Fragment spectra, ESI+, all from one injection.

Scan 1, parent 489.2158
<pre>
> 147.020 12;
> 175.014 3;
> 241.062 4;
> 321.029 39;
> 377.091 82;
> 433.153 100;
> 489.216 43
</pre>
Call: Best ion formula, uncertain: C23H39O7P2+. Another ion of the same compound would help confirm this. Elutes at 128 s.
Peaks:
489.216: C23H39O7P2+ (precursor)
433.153: C19H31O7P2+ (C4H8 lost)
377.091: C15H23O7P2+
321.029: C11H15O7P2+
147.020: C5H8O3P+

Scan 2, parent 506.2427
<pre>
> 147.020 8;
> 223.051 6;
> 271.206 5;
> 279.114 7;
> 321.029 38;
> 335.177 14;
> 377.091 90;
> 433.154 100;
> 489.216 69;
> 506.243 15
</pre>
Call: C23H42NO7P2+; most likely C23H38O7P2 as [M+NH4]+. No structure assigned. Elutes at 128 s.
Peaks:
506.243: C23H42NO7P2+ (precursor)
489.216: C23H39O7P2+ (NH3 lost)
433.154: C19H31O7P2+ (C4H11N lost)
377.091: C15H23O7P2+
321.029: C11H15O7P2+
271.206: C19H27O+
223.051: C11H12O3P+
147.020: C5H8O3P+
Structure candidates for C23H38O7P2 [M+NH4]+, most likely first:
CC(C)(C)c1cc(C(C)(C)C)c(OP2OCC3(CO2)COP(=O)(O)OC3)c(C(C)(C)C)c1 (in silico) (0.18)
something else (0.82)

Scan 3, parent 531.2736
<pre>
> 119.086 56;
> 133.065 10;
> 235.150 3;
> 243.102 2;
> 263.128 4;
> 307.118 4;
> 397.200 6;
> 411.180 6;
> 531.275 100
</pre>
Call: Best ion formula, uncertain: C33H39O6+. Another ion of the same compound would help confirm this. Elutes at 128 s.
Peaks:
531.275: C33H39O6+ (precursor)
411.180: C24H27O6+
397.200: C24H29O5+
307.118: C16H19O6+
263.128: C15H19O4+
243.102: C15H15O3+
235.150: C18H19+
133.065: C9H9O+
119.086: C9H11+

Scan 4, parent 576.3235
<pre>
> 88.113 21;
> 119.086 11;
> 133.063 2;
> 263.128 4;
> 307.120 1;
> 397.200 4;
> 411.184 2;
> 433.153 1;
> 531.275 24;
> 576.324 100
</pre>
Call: By mass alone: 119.086 C9H11+, 88.113 C5H14N+. Elutes at 129 s.

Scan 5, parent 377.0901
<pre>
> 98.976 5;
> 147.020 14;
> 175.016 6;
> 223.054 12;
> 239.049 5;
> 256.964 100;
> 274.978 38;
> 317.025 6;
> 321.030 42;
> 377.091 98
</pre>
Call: Likely iron adduct ion: FeC17H23NO5+. Elutes at 130 s.

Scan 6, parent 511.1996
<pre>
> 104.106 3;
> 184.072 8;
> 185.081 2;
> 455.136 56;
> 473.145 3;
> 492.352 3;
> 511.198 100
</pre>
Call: C23H38NaO7P2+; most likely C23H38O7P2 as [M+Na]+. No structure assigned. Another ion of the same compound would help confirm this. Elutes at 130 s.
Peaks:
511.198: C23H38NaO7P2+ (precursor)
455.136: C19H30NaO7P2+ (C4H8 lost)
185.081: C9H13O4+
184.072: C9H12O4+•

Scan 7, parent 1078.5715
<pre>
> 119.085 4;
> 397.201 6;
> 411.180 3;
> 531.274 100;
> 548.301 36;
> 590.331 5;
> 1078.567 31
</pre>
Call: Best ion formula, uncertain: C66H80NO12+. Another ion of the same compound would help confirm this. Much of the strong signal is not assigned to this ion. Elutes at 132 s.

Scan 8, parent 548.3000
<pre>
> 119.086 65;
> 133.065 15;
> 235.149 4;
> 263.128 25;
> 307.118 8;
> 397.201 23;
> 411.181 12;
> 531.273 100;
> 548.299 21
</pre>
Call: C33H42NO6+; most likely C33H38O6 as [M+NH4]+. No structure assigned. Elutes at 133 s.
Peaks:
548.299: C33H42NO6+ (precursor)
531.273: C33H39O6+ (NH3 lost)
411.181: C24H27O6+
397.201: C24H29O5+
307.118: C16H19O6+
263.128: C15H19O4+
235.149: C18H19+
133.065: C9H9O+
119.086: C9H11+

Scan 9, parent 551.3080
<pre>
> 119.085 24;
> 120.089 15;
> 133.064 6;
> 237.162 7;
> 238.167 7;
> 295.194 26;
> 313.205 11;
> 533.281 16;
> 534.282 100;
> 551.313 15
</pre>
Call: Neutral losses: NH3 to 534.282. By mass alone: 119.085 C9H11+. Elutes at 133 s.

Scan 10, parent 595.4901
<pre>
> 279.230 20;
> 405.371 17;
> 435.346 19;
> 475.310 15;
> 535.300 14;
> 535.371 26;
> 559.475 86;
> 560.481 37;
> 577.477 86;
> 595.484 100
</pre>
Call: Best ion formula, uncertain: C36H67O6+. Elutes at 136 s.
Peaks:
559.475: C36H63O4+ (2 H2O lost)
435.346: C27H47O4+
405.371: C27H49O2+
279.230: C18H31O2+

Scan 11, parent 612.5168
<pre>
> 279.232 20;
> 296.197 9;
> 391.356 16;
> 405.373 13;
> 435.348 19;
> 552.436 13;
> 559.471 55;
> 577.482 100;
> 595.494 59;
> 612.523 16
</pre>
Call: C36H70NO6+; most likely C36H66O6 as [M+NH4]+. No structure assigned. Elutes at 137 s.
Peaks:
612.523: C36H70NO6+ (precursor)
595.494: C36H67O6+ (NH3 lost)
577.482: C36H65O5+ (H2O + NH3 lost)
559.471: C36H63O4+ (2 H2O + NH3 lost)
552.436: C33H60O6+•
405.373: C27H49O2+
391.356: C26H47O2+
279.232: C18H31O2+

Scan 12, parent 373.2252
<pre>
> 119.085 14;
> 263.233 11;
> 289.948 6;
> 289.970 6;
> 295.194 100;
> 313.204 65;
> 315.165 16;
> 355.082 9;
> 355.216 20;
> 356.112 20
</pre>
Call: Neutral losses: H2O to 355.216, C2H4O2 to 313.204. By mass alone: 119.085 C9H11+. Ranked ion formulas (unconfirmed): C18H34N2O4P+ (65% of fragment height). Elutes at 138 s.

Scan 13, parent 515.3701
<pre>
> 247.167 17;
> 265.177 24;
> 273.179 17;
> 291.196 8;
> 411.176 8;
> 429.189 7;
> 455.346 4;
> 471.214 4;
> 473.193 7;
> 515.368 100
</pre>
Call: Best ion formula, uncertain: C30H52NaO5+. A better scan would help confirm this. Elutes at 138 s.
Peaks:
515.368: C30H52NaO5+ (precursor)
291.196: C18H27O3+
265.177: C14H26NaO3+
247.167: C14H24NaO2+

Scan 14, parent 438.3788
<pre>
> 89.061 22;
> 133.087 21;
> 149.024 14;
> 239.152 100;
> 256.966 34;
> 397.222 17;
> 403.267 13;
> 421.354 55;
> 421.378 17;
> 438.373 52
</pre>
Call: Neutral losses: NH3 to 421.354. By mass alone: 133.087 C6H13O3+. Commonly read as 133.087 (polyethylene glycol unit), though other structures fit. Elutes at 142 s.

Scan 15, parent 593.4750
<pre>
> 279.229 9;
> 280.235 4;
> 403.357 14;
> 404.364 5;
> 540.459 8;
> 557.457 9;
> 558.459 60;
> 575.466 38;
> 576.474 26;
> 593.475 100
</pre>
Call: Best ion formula, uncertain: C36H65O6+. A better scan would help confirm this. Elutes at 144 s.
Peaks:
593.475: C36H65O6+ (precursor)
576.474: C36H64O5+•
575.466: C36H63O5+ (H2O lost)
557.457: C36H61O4+ (2 H2O lost)
403.357: C27H47O2+

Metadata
Organism: Homo sapiens
Material: plasma
Clinical group: metabolic syndrome
Time: visit 4
Study: Metabolomics Workbench ST000663 - GNPS - Metabolic Syndrome Plasma Lipidomics
